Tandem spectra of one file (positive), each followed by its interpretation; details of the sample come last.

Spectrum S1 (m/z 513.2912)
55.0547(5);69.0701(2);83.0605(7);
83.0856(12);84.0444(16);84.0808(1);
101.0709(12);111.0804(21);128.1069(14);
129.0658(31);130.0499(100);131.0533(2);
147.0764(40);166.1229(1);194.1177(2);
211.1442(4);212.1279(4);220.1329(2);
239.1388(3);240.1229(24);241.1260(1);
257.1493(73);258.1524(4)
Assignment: Best ion formula, uncertain: C24H41N4O8+. Retention time: 2.6 min.
Peak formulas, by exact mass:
257.1493 = C12H21N2O4+
240.1229 = C12H18NO4+
147.0764 = C5H11N2O3+
130.0499 = C5H8NO3+
129.0658 = C5H9N2O2+
128.1069 = C7H14NO+
111.0804 = C7H11O+
101.0709 = C4H9N2O+
84.0444 = C4H6NO+
83.0856 = C6H11+
83.0605 = C4H7N2+
55.0547 = C4H7+

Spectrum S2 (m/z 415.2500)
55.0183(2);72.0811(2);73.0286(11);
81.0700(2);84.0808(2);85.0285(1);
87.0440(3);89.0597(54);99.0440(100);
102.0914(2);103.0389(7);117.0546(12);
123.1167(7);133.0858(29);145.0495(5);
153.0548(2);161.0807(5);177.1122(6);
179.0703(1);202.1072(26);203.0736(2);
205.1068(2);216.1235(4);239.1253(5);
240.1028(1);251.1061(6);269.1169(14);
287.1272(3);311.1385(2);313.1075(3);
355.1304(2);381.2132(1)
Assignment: By mass alone: 133.0858 C6H13O3+, 123.1167 C9H15+, 117.0546 C5H9O3+, 103.0389 C4H7O3+, 99.0440 C5H7O2+, 89.0597 C4H9O2+, 73.0286 C3H5O2+. Possible markers: 133.0858 (polyethylene glycol unit), 89.0597 (polyethylene glycol unit). No confident formula. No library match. Retention time: 2.6 min.

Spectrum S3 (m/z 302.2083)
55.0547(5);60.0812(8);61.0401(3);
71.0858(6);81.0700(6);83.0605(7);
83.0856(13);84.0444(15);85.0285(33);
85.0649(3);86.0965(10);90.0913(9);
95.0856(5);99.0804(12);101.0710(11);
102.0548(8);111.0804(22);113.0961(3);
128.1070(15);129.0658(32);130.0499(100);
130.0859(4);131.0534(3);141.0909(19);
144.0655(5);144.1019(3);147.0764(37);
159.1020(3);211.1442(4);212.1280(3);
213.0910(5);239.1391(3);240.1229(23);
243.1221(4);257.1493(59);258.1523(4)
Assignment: Best ion formula, uncertain: C14H28N3O4+. This spectrum alone may not be enough to confirm it. Retention time: 2.6 min.
Peak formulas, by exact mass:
257.1493 = C12H21N2O4+ loss of C2H7N
147.0764 = C5H11N2O3+ loss of C9H17NO
144.0655 = C6H10NO3+ loss of C8H18N2O
141.0909 = C8H13O2+ loss of C6H15N3O2
130.0499 = C5H8NO3+ loss of C9H20N2O
129.0658 = C5H9N2O2+ loss of C9H19NO2
128.1070 = C7H14NO+ loss of C7H14N2O3
111.0804 = C7H11O+ loss of C7H17N3O3
102.0548 = C4H8NO2+
101.0710 = C4H9N2O+
99.0804 = C6H11O+
95.0856 = C7H11+
90.0913 = C4H12NO+
86.0965 = C5H12N+
85.0285 = C4H5O2+
84.0444 = C4H6NO+
83.0856 = C6H11+
83.0605 = C4H7N2+
81.0700 = C6H9+
71.0858 = C5H11+
60.0812 = C3H10N+
55.0547 = C4H7+

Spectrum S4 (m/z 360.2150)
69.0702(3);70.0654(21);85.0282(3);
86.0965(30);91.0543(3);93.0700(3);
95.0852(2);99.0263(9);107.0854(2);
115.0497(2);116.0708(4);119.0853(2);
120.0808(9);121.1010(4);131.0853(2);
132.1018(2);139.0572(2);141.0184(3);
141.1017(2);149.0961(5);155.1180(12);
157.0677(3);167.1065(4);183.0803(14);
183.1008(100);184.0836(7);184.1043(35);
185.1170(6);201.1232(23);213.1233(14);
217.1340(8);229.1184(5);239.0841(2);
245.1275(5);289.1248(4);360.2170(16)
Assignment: By mass alone: 155.1180 C8H15N2O+, 149.0961 C10H13O+, 120.0808 C8H10N+, 86.0965 C5H12N+, 70.0654 C4H8N+. Possible markers: 86.0965 (leucine or isoleucine immonium), 70.0654 (proline immonium). No confident formula. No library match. Retention time: 2.7 min.

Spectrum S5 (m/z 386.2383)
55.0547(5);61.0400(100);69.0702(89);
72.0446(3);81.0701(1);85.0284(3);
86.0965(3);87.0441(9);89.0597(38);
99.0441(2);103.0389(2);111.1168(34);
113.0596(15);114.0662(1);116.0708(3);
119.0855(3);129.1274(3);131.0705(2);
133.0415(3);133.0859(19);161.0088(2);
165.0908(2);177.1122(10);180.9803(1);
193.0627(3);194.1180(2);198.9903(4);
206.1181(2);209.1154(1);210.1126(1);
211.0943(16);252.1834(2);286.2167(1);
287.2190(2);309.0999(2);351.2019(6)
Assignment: C16H36NO9+; most likely C16H32O9 as [M+NH4]+. No structure assigned. This scan alone may not settle the call. Retention time: 2.7 min.
Peak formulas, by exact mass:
351.2019 = C16H31O8+ loss of H2O + NH3
177.1122 = C8H17O4+
133.0859 = C6H13O3+
113.0596 = C6H9O2+
111.1168 = C8H15+
89.0597 = C4H9O2+
87.0441 = C4H7O2+
69.0702 = C5H9+
55.0547 = C4H7+

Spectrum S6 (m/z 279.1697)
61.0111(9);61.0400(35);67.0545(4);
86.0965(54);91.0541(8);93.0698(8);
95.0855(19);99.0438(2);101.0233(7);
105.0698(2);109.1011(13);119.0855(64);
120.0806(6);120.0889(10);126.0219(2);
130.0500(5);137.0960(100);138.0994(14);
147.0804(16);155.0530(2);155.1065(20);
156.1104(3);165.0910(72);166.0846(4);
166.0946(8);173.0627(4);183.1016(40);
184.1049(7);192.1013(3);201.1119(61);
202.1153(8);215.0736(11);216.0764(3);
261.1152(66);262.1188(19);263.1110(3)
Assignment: Likely H-Leu-Phe-OH, CC(C)CC(N)C(=O)NC(Cc1ccccc1)C(=O)O or a close isomer (C15H22N2O3, [M+H]+). This scan alone may not settle the call. Retention time: 2.7 min.
Ranked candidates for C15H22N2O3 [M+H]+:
47% H-Leu-Phe-OH, CC(C)CC(N)C(=O)NC(Cc1ccccc1)C(=O)O
7% H-Ile-Phe, CCC(C)C(N)C(=O)NC(Cc1ccccc1)C(=O)O
46% other
Peak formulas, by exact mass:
183.1016 = C10H15O3+ loss of C5H8N2
165.0910 = C10H13O2+ loss of C5H10N2O
155.1065 = C9H15O2+ loss of C6H8N2O
147.0804 = C10H11O+ loss of C5H12N2O2
137.0960 = C9H13O+ loss of C6H10N2O2
130.0500 = C5H8NO3+ loss of C10H15N
120.0806 = C8H10N+ loss of C7H13NO3
119.0855 = C9H11+ loss of C6H12N2O3
109.1011 = C8H13+ loss of C7H10N2O3
101.0233 = C4H5O3+ loss of C11H18N2
95.0855 = C7H11+ loss of C8H12N2O3
93.0698 = C7H9+ loss of C8H14N2O3
91.0541 = C7H7+ loss of C8H16N2O3
86.0965 = C5H12N+ loss of C10H11NO3

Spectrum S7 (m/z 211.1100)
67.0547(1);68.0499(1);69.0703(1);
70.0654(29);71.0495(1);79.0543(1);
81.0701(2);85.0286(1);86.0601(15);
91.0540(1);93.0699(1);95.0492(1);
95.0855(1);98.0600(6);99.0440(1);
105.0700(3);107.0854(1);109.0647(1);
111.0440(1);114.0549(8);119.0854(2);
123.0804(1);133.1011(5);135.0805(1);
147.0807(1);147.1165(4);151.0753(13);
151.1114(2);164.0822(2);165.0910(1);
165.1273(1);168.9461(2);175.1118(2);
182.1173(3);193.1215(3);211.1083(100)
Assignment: Best ion formula, uncertain: C10H15N2O3+. Retention time: 2.7 min.
Peak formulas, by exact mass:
211.1083 = precursor
151.0753 = C9H11O2+ loss of CH4N2O
123.0804 = C8H11O+ loss of C2H4N2O2
119.0854 = C9H11+ loss of CH4N2O3
114.0549 = C5H8NO2+ loss of C5H7NO
109.0647 = C7H9O+ loss of C3H6N2O2
107.0854 = C8H11+ loss of C2H4N2O3
105.0700 = C8H9+ loss of C2H6N2O3
99.0440 = C5H7O2+ loss of C5H8N2O
98.0600 = C5H8NO+ loss of C5H7NO2
93.0699 = C7H9+ loss of C3H6N2O3
91.0540 = C7H7+ loss of C3H8N2O3
86.0601 = C4H8NO+ loss of C6H7NO2
81.0701 = C6H9+ loss of C4H6N2O3
79.0543 = C6H7+ loss of C4H8N2O3
70.0654 = C4H8N+ loss of C6H7NO3

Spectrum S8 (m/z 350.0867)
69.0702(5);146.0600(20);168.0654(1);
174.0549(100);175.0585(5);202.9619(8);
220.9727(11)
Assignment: C16H16NO8+; most likely C16H15NO8 as [M+H]+. No structure assigned. This scan alone may not settle the call. Retention time: 2.7 min.
Peak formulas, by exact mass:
174.0549 = C10H8NO2+ loss of C6H8O6
146.0600 = C9H8NO+
69.0702 = C5H9+

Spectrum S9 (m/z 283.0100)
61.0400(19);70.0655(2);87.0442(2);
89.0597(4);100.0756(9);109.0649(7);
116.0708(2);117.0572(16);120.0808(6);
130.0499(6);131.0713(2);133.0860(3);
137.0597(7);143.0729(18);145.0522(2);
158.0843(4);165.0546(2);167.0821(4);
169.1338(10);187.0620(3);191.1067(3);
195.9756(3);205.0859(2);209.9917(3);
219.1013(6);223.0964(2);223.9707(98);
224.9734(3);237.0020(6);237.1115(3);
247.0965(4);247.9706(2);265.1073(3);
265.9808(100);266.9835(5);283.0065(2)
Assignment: Best ion formula, uncertain: C11H12BrN2O2+. Retention time: 2.7 min.
Peak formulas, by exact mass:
283.0065 = precursor
265.9808 = C11H9BrNO2+ loss of NH3
237.0020 = C10H10BrN2+ loss of CH2O2
223.9707 = C9H7BrNO+ loss of C2H5NO
143.0729 = C10H9N+•
137.0597 = C8H9O2+ loss of C3H3BrN2
120.0808 = C8H10N+ loss of C3H2BrNO2
117.0572 = C8H7N+•
109.0649 = C7H9O+ loss of C4H3BrN2O
100.0756 = C5H10NO+ loss of C6H2BrNO

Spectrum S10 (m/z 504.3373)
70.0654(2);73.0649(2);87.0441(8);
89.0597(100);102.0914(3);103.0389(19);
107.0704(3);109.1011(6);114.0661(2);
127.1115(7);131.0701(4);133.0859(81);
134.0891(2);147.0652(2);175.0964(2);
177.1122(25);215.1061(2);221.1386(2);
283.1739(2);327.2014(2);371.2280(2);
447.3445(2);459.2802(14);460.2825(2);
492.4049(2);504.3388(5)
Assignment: [M+NH4]+ of C22H46O11; best candidate, uncertain: CCOCCOCCOCCOCCOCCOCCOCCOCCOCCOCCO. Likely class: Organooxygen compounds. Retention time: 2.7 min.
Ranked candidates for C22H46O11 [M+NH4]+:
63% CCOCCOCCOCCOCCOCCOCCOCCOCCOCCOCCO
3% OCCOCCOCCOCCOCCCCOCCOCCOCCOCCOCCO
34% other
Peak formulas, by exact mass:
504.3388 = precursor
459.2802 = C20H43O11+ loss of C2H7N
177.1122 = C8H17O4+
133.0859 = C6H13O3+
127.1115 = C8H15O+
109.1011 = C8H13+
103.0389 = C4H7O3+
89.0597 = C4H9O2+
87.0441 = C4H7O2+

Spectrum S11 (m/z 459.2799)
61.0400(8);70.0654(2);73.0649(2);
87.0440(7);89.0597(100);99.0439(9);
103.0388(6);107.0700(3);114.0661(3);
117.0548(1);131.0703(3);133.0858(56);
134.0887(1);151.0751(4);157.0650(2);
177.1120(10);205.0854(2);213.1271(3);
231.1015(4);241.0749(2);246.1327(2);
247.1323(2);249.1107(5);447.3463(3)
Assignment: Likely decaethylene glycol, OCCOCCOCCOCCOCCOCCOCCOCCOCCOCCO (C20H42O11, [M+H]+). Retention time: 2.7 min.
Ranked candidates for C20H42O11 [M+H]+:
89% decaethylene glycol, OCCOCCOCCOCCOCCOCCOCCOCCOCCOCCO
11% other
Peak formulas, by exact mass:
231.1015 = C14H15O3+
177.1120 = C8H17O4+ (piece *CCOCCOCCOCCO)
151.0751 = C9H11O2+
133.0858 = C6H13O3+ (piece *CCOCCOCCO)
103.0388 = C4H7O3+
99.0439 = C5H7O2+
89.0597 = C4H9O2+ (piece *CCOCCO)
87.0440 = C4H7O2+

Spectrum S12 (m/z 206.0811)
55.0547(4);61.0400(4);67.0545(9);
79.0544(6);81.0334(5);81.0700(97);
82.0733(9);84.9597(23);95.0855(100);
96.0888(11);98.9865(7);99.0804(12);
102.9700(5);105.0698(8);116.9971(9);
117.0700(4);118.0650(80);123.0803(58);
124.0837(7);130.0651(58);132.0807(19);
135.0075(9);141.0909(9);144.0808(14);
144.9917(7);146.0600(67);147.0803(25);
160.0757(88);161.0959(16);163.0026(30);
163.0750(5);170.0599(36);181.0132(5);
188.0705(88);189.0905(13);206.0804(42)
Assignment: Likely Indolelactic acid, O=C(O)C(O)Cc1c[nH]c2ccccc12 (C11H11NO3, [M+H]+). Retention time: 2.8 min.
Ranked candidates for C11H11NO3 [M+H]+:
79% Indolelactic acid, O=C(O)C(O)Cc1c[nH]c2ccccc12
21% other
Peak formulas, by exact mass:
206.0804 = precursor
188.0705 = C11H10NO2+ loss of H2O
170.0599 = C11H8NO+ loss of 2 H2O
163.0750 = C10H11O2+ loss of HNCO
160.0757 = C10H10NO+ loss of CH2O2
147.0803 = C10H11O+ loss of CHNO2
146.0600 = C9H8NO+ loss of C2H4O2
144.0808 = C10H10N+ loss of CH2O3
132.0807 = C9H10N+ (piece *Cc1c[nH]c2ccccc12)
130.0651 = C9H8N+ indolylmethyl (quinolinium)
123.0803 = C8H11O+ loss of C3HNO2
118.0650 = C8H8N+ (piece *c1c[nH]c2ccccc12)
117.0700 = C9H9+ loss of C2H3NO3
105.0698 = C8H9+ loss of C3H3NO3
81.0700 = C6H9+ loss of C5H3NO3
81.0334 = C5H5O+ loss of C6H7NO2
79.0544 = C6H7+ loss of C5H5NO3
67.0545 = C5H7+ loss of C6H5NO3
55.0547 = C4H7+ loss of C7H5NO3

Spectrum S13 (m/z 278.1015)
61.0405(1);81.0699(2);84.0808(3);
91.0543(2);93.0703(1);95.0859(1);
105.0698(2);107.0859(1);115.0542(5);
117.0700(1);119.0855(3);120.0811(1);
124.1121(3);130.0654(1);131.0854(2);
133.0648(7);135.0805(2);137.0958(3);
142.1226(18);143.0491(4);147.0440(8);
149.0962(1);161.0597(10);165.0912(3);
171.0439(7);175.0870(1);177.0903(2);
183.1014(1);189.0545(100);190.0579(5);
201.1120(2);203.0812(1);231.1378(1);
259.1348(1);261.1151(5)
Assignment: Best ion formula, uncertain: C14H16NO5+. Retention time: 2.8 min.
Peak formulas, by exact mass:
189.0545 = C11H9O3+ loss of C3H7NO2
171.0439 = C11H7O2+ loss of C3H9NO3
161.0597 = C10H9O2+ loss of C4H7NO3
147.0440 = C9H7O2+ loss of C5H9NO3
133.0648 = C9H9O+ loss of C5H7NO4
115.0542 = C9H7+ loss of C5H9NO5

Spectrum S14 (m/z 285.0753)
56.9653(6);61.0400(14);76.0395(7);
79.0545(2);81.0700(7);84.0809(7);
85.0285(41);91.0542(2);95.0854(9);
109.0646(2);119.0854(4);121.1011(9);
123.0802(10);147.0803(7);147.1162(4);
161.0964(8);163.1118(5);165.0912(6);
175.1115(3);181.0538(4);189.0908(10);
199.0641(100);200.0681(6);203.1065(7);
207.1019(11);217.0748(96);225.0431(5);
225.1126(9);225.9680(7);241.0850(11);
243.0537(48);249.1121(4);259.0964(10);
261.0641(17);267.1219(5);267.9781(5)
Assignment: Reads as metal adduct ion. Retention time: 2.8 min.

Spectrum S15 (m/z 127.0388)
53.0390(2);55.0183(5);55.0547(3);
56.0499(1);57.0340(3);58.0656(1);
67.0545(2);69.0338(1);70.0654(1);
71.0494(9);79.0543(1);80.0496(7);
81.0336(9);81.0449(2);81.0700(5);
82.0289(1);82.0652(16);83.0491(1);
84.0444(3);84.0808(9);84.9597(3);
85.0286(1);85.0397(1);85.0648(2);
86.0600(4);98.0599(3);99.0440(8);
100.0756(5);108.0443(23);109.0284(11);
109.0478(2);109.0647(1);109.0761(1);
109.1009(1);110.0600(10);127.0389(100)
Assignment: Precursor loses H2O to 109.0284, CO to 99.0440, CH2O2 to 81.0336. By mass alone: 109.0284 C6H5O2+, 99.0440 C5H7O2+, 85.0397 C3H5N2O+, 85.0286 C4H5O2+, 81.0449 C4H5N2+, 81.0336 C5H5O+, 71.0494 C4H7O+, 67.0545 C5H7+, 57.0340 C3H5O+, 55.0547 C4H7+, 55.0183 C3H3O+, 53.0390 C4H5+. No confident formula. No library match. Retention time: 2.8 min.

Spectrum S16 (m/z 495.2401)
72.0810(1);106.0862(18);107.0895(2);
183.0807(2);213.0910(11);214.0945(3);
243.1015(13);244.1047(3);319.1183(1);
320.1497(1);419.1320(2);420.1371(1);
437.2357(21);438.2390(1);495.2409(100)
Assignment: Best ion formula, uncertain: C20H40NaO12+. This scan alone may not settle the call. Retention time: 2.8 min.
Peak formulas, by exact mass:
495.2409 = precursor
437.2357 = C18H38NaO10+ loss of C2H2O2
243.1015 = C15H15O3+
213.0910 = C14H13O2+
183.0807 = C13H11O+

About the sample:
Organism: Homo sapiens
Mass spectrometer: Q Exactive
Preparation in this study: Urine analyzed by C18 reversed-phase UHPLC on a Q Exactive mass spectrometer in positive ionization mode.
This injection: method: C18 RP-UHPLC positive mode, Q Exactive; clinical group: type 1 diabetes; material: urine
Data set: SEED Grants - - Urine
